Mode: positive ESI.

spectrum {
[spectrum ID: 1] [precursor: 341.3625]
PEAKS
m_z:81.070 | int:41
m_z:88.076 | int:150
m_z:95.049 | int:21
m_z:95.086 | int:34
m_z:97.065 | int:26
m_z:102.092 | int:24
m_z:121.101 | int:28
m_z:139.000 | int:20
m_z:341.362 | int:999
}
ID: Small ions: 121.101 C9H13+, 97.065 C6H9O+, 95.086 C7H11+, 88.076 C4H10NO+, 81.070 C6H9+. No formula scored well. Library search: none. It comes off at 14.4 min.

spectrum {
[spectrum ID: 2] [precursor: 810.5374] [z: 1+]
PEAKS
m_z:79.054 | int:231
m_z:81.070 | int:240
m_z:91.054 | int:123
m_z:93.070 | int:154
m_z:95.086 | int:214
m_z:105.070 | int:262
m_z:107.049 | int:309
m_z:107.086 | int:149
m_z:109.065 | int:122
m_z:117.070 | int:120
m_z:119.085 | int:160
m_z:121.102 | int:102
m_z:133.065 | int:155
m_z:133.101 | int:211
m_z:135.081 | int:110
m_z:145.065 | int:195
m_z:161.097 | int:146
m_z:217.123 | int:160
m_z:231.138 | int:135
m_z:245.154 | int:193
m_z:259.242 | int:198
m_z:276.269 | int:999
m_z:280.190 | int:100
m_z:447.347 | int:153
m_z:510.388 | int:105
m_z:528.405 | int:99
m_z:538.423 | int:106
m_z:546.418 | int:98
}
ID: Small ions: 133.101 C10H13+, 121.102 C9H13+, 119.085 C9H11+, 117.070 C9H9+, 107.086 C8H11+, 105.070 C8H9+, 95.086 C7H11+, 93.070 C7H9+, 91.054 C7H7+, 81.070 C6H9+, 79.054 C6H7+. No formula scored well. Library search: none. It comes off at 13.9 min.

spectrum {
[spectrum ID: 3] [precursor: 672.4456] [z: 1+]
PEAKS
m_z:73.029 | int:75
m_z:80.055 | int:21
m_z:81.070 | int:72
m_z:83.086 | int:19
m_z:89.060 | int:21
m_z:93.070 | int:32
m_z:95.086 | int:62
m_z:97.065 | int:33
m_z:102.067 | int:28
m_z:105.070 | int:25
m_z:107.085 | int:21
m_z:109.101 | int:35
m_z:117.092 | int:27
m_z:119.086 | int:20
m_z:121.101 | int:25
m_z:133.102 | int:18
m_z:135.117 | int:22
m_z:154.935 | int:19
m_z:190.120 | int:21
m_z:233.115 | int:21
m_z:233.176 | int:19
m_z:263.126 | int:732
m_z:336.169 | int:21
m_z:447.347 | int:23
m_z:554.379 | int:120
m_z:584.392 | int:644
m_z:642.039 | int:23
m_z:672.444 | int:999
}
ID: Small ions: 95.086 C7H11+, 81.070 C6H9+, 73.029 C3H5O2+. No formula scored well. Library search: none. It comes off at 13.8 min.

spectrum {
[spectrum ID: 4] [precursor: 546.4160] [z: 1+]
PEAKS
m_z:79.055 | int:308 | ann:C6H7+
m_z:81.070 | int:235 | ann:C6H9+
m_z:91.054 | int:221 | ann:C7H7+
m_z:93.070 | int:203 | ann:C7H9+
m_z:95.086 | int:224 | ann:C7H11+
m_z:105.070 | int:290 | ann:C8H9+
m_z:107.049 | int:475 | ann:C7H7O+
m_z:107.086 | int:168 | ann:C8H11+
m_z:108.081 | int:148 | ann:C7H10N+
m_z:109.065 | int:337 | ann:C7H9O+
m_z:113.060 | int:346 | ann:C6H9O2+
m_z:117.070 | int:198 | ann:C9H9+
m_z:119.086 | int:215 | ann:C9H11+
m_z:133.065 | int:204 | ann:C9H9O+
m_z:133.101 | int:314 | ann:C10H13+
m_z:135.081 | int:288 | ann:C9H11O+
m_z:145.065 | int:290 | ann:C10H9O+
m_z:161.096 | int:150 | ann:C11H13O+
m_z:171.117 | int:155 | ann:C13H15+
m_z:189.128 | int:343 | ann:C13H17O+
m_z:199.112 | int:300 | ann:C14H15O+
m_z:217.123 | int:609 | ann:C14H17O2+
m_z:252.160 | int:208 | ann:C14H22NO3+
m_z:259.242 | int:190 | ann:C19H31+
m_z:276.269 | int:999 | ann:C19H34N+
m_z:498.395 | int:142 | ann:C32H52NO3+ loss of CH4O2
m_z:510.396 | int:150 | ann:C33H52NO3+ loss of 2 H2O
m_z:528.405 | int:169 | ann:C33H54NO4+ loss of H2O
}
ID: Ion C33H56NO5+, likely [M+H]+ of C33H55NO5; structure open. Estimated probability 0.83. It comes off at 13.9 min.

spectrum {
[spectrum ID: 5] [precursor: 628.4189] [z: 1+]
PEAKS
m_z:80.055 | int:18
m_z:81.070 | int:86 | ann:C6H9+
m_z:83.086 | int:25
m_z:93.070 | int:32 | ann:C7H9+
m_z:95.086 | int:82 | ann:C7H11+
m_z:105.070 | int:31
m_z:109.101 | int:29
m_z:117.070 | int:15
m_z:119.085 | int:30
m_z:121.102 | int:29
m_z:123.042 | int:23
m_z:123.116 | int:21
m_z:133.101 | int:62 | ann:C10H13+
m_z:147.117 | int:24
m_z:161.133 | int:21
m_z:247.131 | int:469 | ann:C13H20NaO3+
m_z:315.925 | int:19
m_z:318.173 | int:19
m_z:352.326 | int:17
m_z:447.349 | int:27
m_z:538.386 | int:120 | ann:C32H53NNaO4+ loss of C3H6O3
m_z:568.399 | int:768 | ann:C33H55NNaO5+ loss of C2H4O2
m_z:628.418 | int:999 | ann:precursor
}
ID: Tentative composition C35H59NNaO7+. Estimated probability 0.65. It comes off at 13.9 min.

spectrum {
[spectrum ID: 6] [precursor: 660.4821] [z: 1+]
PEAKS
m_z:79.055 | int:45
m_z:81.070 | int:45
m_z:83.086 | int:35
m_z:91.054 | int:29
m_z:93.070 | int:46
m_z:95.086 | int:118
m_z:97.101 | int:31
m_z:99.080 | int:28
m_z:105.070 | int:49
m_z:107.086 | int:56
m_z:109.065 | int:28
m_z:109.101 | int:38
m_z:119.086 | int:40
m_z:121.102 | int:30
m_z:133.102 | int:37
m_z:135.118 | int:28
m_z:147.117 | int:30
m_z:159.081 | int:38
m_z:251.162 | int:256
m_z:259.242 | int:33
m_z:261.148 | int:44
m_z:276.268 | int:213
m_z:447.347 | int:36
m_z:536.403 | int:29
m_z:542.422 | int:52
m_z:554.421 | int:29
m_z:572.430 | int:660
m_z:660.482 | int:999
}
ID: Small ions: 133.102 C10H13+, 119.086 C9H11+, 109.101 C8H13+, 107.086 C8H11+, 105.070 C8H9+, 95.086 C7H11+, 93.070 C7H9+, 83.086 C6H11+, 81.070 C6H9+, 79.055 C6H7+. No formula scored well. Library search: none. It comes off at 14.2 min.

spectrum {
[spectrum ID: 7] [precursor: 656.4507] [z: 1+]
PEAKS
m_z:163.073 | int:21
m_z:247.131 | int:853 | ann:C13H20NaO3+
m_z:275.162 | int:35
m_z:318.168 | int:23
m_z:538.388 | int:163
m_z:568.398 | int:898
m_z:596.430 | int:44 | ann:C35H59NNaO5+ loss of C2H4O2
m_z:656.451 | int:999 | ann:precursor
}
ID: Tentative composition C37H63NNaO7+. Another ion of the same compound would help confirm this. Estimated probability 0.71. It comes off at 14.3 min.

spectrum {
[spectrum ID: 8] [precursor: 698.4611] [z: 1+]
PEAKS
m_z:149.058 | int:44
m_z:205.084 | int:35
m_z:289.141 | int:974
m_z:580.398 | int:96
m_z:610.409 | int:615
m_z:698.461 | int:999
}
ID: Ranked ion formulas (unconfirmed): C39H65NNaO8+ 0.15. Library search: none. It comes off at 14.0 min.

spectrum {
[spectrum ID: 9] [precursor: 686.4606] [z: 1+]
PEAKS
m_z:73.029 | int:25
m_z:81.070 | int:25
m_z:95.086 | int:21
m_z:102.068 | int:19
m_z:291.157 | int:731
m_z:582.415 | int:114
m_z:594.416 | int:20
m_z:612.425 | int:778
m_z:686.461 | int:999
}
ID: Ranked ion formulas (unconfirmed): C38H65NNaO8+ 0.11. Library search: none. It comes off at 14.0 min.

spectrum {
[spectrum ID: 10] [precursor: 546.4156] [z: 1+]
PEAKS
m_z:79.055 | int:321 | ann:C6H7+
m_z:81.070 | int:228 | ann:C6H9+
m_z:83.086 | int:169 | ann:C6H11+
m_z:91.054 | int:212 | ann:C7H7+
m_z:93.070 | int:229 | ann:C7H9+
m_z:95.086 | int:286 | ann:C7H11+
m_z:97.065 | int:162 | ann:C6H9O+
m_z:105.070 | int:299 | ann:C8H9+
m_z:107.049 | int:547 | ann:C7H7O+
m_z:107.086 | int:165 | ann:C8H11+
m_z:109.065 | int:409 | ann:C7H9O+
m_z:111.081 | int:150 | ann:C7H11O+
m_z:113.060 | int:425 | ann:C6H9O2+
m_z:117.070 | int:192 | ann:C9H9+
m_z:119.086 | int:162 | ann:C9H11+
m_z:133.065 | int:232 | ann:C9H9O+
m_z:133.102 | int:363 | ann:C10H13+
m_z:135.080 | int:257 | ann:C9H11O+
m_z:145.065 | int:278 | ann:C10H9O+
m_z:171.117 | int:162 | ann:C13H15+
m_z:189.127 | int:254 | ann:C13H17O+
m_z:199.112 | int:303 | ann:C14H15O+
m_z:217.123 | int:649 | ann:C14H17O2+
m_z:252.160 | int:224 | ann:C14H22NO3+
m_z:259.243 | int:242 | ann:C19H31+
m_z:276.268 | int:999 | ann:C19H34N+
m_z:498.394 | int:153 | ann:C32H52NO3+ loss of CH4O2
m_z:510.394 | int:148 | ann:C33H52NO3+ loss of 2 H2O
}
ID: Ion C33H56NO5+, likely [M+H]+ of C33H55NO5; structure open. Estimated probability 0.83. It comes off at 14.5 min.

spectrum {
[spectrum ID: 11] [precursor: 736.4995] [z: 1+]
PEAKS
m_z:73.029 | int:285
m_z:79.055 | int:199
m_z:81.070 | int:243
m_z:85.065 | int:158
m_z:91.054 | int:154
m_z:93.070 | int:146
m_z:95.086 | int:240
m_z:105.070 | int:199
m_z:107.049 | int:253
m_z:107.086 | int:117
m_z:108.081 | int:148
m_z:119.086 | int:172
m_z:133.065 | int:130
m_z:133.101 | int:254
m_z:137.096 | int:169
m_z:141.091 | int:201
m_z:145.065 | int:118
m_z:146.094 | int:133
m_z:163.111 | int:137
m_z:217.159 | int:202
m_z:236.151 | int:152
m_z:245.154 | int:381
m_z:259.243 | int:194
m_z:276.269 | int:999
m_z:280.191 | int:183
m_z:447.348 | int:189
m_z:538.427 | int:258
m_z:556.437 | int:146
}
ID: Mass differences fit C6H12O6 to 556.437. Small ions: 133.101 C10H13+, 119.086 C9H11+, 108.081 C7H10N+, 107.086 C8H11+, 105.070 C8H9+, 95.086 C7H11+, 93.070 C7H9+, 91.054 C7H7+, 81.070 C6H9+, 79.055 C6H7+, 73.029 C3H5O2+. Often a marker: 91.054 (benzyl or tropylium); isomers are possible. Ranked ion formulas (unconfirmed): C41H70NO10+ 0.20. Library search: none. It comes off at 14.0 min.

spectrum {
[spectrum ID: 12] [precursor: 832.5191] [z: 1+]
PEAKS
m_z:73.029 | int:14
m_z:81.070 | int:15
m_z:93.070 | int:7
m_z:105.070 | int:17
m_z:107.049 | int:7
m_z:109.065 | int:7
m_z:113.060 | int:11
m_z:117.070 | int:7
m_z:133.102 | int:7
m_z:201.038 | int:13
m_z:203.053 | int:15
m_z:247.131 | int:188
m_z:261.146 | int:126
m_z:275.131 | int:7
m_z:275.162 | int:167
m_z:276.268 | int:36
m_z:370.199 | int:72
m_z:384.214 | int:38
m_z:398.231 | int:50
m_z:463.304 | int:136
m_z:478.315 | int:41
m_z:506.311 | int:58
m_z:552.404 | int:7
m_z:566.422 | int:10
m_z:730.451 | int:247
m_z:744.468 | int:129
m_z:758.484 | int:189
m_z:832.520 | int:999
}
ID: Small ions: 105.070 C8H9+, 81.070 C6H9+, 73.029 C3H5O2+. No formula scored well. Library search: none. It comes off at 13.9 min.

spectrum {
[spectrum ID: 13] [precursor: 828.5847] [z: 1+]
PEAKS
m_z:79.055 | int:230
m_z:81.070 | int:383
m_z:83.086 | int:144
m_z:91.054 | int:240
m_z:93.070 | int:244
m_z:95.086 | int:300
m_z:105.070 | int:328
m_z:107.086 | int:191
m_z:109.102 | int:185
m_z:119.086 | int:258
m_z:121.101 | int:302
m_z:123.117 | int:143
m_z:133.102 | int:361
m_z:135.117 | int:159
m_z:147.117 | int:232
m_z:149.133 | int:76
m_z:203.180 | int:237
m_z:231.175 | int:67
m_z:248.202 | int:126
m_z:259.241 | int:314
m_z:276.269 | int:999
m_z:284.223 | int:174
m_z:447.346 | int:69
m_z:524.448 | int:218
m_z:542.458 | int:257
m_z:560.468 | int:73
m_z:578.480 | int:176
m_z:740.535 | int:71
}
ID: Small ions: 149.133 C11H17+, 147.117 C11H15+, 135.117 C10H15+, 133.102 C10H13+, 123.117 C9H15+, 121.101 C9H13+, 119.086 C9H11+, 109.102 C8H13+, 107.086 C8H11+, 105.070 C8H9+, 95.086 C7H11+, 93.070 C7H9+, 91.054 C7H7+, 83.086 C6H11+, 81.070 C6H9+, 79.055 C6H7+. Often a marker: 91.054 (benzyl or tropylium); isomers are possible. No formula scored well. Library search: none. It comes off at 14.1 min.

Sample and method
Study organism: Solanum lycopersicum
MS platform: Q Exactive
Method: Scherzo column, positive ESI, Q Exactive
Extract: methanol-water (1:1)
Material: soil
Study: Tomato Endophyte Positive Mode
Repository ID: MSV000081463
